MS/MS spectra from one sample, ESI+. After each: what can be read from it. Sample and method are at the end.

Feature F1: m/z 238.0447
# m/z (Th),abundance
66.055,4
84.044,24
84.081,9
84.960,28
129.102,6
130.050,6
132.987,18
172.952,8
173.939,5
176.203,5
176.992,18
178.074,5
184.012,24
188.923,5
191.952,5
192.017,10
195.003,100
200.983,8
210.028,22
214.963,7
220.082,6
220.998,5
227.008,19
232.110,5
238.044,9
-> [M+Na]+ of C5H14NO6P; best candidate, uncertain: glycerol-3-phosphoethanolamine, NCCOP(=O)(O)OCC(O)CO. tR 0.3 min.
Structure candidates for C5H14NO6P [M+Na]+, most likely first: glycerol-3-phosphoethanolamine, NCCOP(=O)(O)OCC(O)CO, p=70%; other, p=30%
Peak formulas, by exact mass: 84.044 = C4H6NO+; 84.081 = C5H10N+; 130.050 = C5H8NO3+; 176.992 = C3H7NaO5P+; 195.003 = C3H9NaO6P+; 238.044 = precursor

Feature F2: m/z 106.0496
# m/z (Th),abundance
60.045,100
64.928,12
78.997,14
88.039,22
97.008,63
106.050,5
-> [M+H]+ of C3H7NO3; best candidate, uncertain: SERINE, NC(CO)C(=O)O. Likely class: Carboxylic acids and derivatives. tR 2.8 min.
Structure candidates for C3H7NO3 [M+H]+, most likely first: SERINE, NC(CO)C(=O)O, p=63%; Isoserine, NCC(O)C(=O)O, p=5%; other, p=32%
Peak formulas, by exact mass: 60.045 = C2H6NO+; 88.039 = C3H6NO2+; 106.050 = precursor

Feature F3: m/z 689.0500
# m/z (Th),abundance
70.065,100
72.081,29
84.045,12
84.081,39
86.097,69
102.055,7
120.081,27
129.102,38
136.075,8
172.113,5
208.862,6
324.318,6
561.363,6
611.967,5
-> Small ions: 136.075 C8H10NO+, 129.102 C6H13N2O+, 120.081 C8H10N+, 102.055 C4H8NO2+, 86.097 C5H12N+, 84.081 C5H10N+, 84.045 C4H6NO+, 72.081 C4H10N+, 70.065 C4H8N+. No formula scored well. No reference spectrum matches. tR 3.9 min.

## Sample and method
Organism or sample type: Mus musculus
Mass spectrometer: Q Exactive
Preparation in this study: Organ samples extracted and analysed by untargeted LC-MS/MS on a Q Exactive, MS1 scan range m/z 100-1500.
Sex: female
Material: lung
Data set: ABX 3D Mouse Plates 22-28
